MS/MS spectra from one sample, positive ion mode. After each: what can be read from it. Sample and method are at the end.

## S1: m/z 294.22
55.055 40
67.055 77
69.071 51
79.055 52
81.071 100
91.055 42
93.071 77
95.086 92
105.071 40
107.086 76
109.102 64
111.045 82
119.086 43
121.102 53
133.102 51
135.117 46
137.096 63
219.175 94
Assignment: Low-mass fragments fit 111.045 C6H7O2+, 95.086 C7H11+, 81.071 C6H9+. Retention time: 5.5 min.

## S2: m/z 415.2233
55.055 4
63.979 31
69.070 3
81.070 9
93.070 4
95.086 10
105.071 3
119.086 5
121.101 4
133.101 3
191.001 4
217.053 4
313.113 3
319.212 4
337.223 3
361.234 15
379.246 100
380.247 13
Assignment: Low-mass fragments fit 95.086 C7H11+, 81.070 C6H9+. Retention time: 5.5 min.

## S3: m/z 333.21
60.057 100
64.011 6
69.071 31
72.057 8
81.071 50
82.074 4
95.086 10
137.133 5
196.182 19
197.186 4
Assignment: Low-mass fragments fit 95.086 C7H11+, 81.071 C6H9+, 69.071 C5H9+. Retention time: 5.5 min.

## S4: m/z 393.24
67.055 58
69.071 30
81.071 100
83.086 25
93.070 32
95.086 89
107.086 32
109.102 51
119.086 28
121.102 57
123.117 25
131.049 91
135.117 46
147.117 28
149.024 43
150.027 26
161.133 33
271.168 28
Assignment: Low-mass fragments fit 95.086 C7H11+, 81.071 C6H9+, 67.055 C5H7+. Retention time: 5.5 min.

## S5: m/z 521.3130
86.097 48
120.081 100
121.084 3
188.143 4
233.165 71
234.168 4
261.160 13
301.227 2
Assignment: Low-mass fragments fit 120.081 C8H10N+, 86.097 C5H12N+. Commonly read as 120.081 (phenylalanine immonium), 86.097 (leucine or isoleucine immonium), though other structures fit. Retention time: 5.7 min.

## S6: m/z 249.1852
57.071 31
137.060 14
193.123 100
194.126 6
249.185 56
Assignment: Low-mass fragments fit 57.071 C4H9+. Retention time: 5.6 min.

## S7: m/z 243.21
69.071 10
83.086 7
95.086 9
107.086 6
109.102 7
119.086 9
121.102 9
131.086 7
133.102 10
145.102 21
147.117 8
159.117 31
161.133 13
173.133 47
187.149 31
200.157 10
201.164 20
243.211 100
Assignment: Low-mass fragments fit 173.133 C13H17+, 159.117 C12H15+, 145.102 C11H13+. Retention time: 5.6 min.

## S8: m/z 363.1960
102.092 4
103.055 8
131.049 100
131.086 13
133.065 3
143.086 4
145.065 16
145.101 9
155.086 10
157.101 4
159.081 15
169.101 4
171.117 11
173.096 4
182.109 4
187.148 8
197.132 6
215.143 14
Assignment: Low-mass fragments fit 171.117 C13H15+, 155.086 C12H11+, 131.086 C10H11+. Retention time: 5.6 min.

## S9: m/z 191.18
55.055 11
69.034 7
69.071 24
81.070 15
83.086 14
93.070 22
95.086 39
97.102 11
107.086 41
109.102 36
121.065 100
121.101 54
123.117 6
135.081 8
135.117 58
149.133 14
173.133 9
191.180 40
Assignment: Low-mass fragments fit 109.102 C8H13+, 107.086 C8H11+, 95.086 C7H11+. Retention time: 5.6 min.

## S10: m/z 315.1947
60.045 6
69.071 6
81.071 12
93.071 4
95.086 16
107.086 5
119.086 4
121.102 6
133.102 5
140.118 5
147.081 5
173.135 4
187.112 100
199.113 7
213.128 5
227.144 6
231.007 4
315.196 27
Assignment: Low-mass fragments fit 95.086 C7H11+, 81.071 C6H9+, 60.045 C2H6NO+. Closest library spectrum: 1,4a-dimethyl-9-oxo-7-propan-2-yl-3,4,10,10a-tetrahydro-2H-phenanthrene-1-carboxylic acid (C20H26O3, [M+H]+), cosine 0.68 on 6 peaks; too weak to name it. Retention time: 5.5 min.

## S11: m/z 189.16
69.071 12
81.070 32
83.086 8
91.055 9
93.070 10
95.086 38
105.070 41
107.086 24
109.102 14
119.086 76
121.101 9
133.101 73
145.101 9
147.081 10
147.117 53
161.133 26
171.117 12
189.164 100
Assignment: Possibly a dimer of the ion at 95.086. Low-mass fragments fit 109.102 C8H13+, 95.086 C7H11+, 81.070 C6H9+. Retention time: 5.6 min.

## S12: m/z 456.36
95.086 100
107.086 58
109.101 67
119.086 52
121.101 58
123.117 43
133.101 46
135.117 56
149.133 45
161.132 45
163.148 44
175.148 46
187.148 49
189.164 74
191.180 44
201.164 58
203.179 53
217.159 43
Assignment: Low-mass fragments fit 109.101 C8H13+, 107.086 C8H11+, 95.086 C7H11+. Retention time: 5.5 min.

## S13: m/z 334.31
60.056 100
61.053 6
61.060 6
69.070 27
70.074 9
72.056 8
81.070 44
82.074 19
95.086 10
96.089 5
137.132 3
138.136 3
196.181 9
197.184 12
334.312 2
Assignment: Low-mass fragments fit 95.086 C7H11+, 81.070 C6H9+, 69.070 C5H9+. Retention time: 5.4 min.

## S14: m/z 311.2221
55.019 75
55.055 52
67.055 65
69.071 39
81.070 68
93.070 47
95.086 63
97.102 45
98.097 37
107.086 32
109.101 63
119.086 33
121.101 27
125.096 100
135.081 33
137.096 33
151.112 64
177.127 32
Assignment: Low-mass fragments fit 81.070 C6H9+, 67.055 C5H7+, 55.019 C3H3O+. Retention time: 5.5 min.

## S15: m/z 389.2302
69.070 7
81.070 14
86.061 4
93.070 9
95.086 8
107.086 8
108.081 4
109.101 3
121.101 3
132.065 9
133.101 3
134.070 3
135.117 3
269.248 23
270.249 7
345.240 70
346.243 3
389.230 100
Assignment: Low-mass fragments fit 132.065 C5H10NO3+, 93.070 C7H9+, 81.070 C6H9+. Retention time: 5.7 min.

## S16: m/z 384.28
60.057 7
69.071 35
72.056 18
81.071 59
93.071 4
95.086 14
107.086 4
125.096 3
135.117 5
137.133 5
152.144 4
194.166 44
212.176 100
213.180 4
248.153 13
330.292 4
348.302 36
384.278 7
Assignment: Low-mass fragments fit 95.086 C7H11+, 81.071 C6H9+, 69.071 C5H9+. Retention time: 5.4 min.

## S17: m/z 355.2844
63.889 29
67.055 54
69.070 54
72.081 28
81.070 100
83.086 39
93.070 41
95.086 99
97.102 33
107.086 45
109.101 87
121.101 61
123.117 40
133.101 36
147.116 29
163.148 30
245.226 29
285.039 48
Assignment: Low-mass fragments fit 109.101 C8H13+, 95.086 C7H11+, 81.070 C6H9+. Retention time: 5.6 min.

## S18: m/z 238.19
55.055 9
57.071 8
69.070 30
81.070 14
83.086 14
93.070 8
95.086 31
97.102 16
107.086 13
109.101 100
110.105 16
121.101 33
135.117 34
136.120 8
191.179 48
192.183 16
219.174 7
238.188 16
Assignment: Low-mass fragments fit 109.101 C8H13+, 95.086 C7H11+, 69.070 C5H9+. Retention time: 5.6 min.

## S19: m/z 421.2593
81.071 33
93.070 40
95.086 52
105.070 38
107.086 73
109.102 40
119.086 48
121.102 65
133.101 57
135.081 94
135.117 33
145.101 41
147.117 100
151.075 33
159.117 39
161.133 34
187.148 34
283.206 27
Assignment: Low-mass fragments fit 119.086 C9H11+, 107.086 C8H11+, 95.086 C7H11+. Retention time: 5.5 min.

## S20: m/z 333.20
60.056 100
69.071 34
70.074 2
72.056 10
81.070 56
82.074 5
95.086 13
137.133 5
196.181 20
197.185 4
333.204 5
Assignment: Low-mass fragments fit 95.086 C7H11+, 81.070 C6H9+, 69.071 C5H9+. Retention time: 5.5 min.

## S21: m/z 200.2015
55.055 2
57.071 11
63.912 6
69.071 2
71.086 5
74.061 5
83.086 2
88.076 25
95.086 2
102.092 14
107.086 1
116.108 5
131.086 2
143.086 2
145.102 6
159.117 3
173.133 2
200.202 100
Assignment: Low-mass fragments fit 102.092 C5H12NO+, 88.076 C4H10NO+, 57.071 C4H9+. Retention time: 5.4 min.

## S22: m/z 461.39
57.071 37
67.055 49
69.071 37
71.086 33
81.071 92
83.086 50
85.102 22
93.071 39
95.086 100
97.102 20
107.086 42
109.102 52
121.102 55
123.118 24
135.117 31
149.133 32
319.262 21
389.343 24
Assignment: Low-mass fragments fit 109.102 C8H13+, 95.086 C7H11+, 81.071 C6H9+. Retention time: 5.4 min.

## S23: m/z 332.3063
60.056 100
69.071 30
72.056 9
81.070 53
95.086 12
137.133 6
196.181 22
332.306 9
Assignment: Low-mass fragments fit 95.086 C7H11+, 81.070 C6H9+, 69.071 C5H9+. Retention time: 5.4 min.

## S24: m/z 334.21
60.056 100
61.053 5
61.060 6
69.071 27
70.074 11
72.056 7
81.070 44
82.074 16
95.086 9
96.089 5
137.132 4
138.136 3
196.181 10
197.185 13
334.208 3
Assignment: Low-mass fragments fit 95.086 C7H11+, 81.070 C6H9+, 69.071 C5H9+. Retention time: 5.5 min.

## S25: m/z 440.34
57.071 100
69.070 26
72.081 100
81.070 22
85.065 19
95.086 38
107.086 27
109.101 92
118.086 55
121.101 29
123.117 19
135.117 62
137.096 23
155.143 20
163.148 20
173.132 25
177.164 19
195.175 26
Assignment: Low-mass fragments fit 109.101 C8H13+, 72.081 C4H10N+, 57.071 C4H9+. Retention time: 5.7 min.

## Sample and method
Organism or sample type: Euphorbiaceae
Instrument: Q-Exactive Plus
Preparation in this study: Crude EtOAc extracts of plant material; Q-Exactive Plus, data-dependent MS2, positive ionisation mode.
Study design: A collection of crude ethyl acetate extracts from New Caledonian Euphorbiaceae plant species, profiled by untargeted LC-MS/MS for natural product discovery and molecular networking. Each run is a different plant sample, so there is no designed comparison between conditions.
Setting: New Caledonia
Extract: ethyl acetate
Method: Q-Exactive Plus, ddMS2, positive mode
Material: plant crude extract
Project: New Caledonian Euphorbiaceae part1
Tags: euphorbiaceae, new-caledonia
